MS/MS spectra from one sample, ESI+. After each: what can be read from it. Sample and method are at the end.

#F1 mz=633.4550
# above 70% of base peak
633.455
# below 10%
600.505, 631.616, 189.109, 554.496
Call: Composition C32H66NaO10+; not identified further. This ion alone may not settle the call. Observed at 6.4 min.

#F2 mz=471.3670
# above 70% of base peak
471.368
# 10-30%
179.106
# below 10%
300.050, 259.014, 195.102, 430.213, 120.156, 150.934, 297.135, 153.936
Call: Ion formula probably C25H52NaO6+. This ion alone may not settle the call. Observed at 6.9 min.

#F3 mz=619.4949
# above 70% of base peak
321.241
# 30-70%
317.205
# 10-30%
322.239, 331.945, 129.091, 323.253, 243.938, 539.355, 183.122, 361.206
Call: Composition C36H68NaO6+; not identified further. This ion alone may not settle the call. Observed at 5.0 min.

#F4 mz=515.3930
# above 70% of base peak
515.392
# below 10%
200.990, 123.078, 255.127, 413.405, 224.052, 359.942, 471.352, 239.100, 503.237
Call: Ion formula probably C27H56NaO7+. This ion alone may not settle the call. Observed at 6.9 min.

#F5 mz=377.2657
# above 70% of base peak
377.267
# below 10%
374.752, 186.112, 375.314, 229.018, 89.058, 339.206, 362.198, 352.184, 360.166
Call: Composition C21H38NaO4+; not identified further. This ion alone may not settle the call. Observed at 5.9 min.

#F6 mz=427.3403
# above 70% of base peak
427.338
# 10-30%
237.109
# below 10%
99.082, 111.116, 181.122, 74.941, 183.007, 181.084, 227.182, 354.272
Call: Composition C23H48NaO5+; not identified further. This ion alone may not settle the call. Observed at 6.9 min.
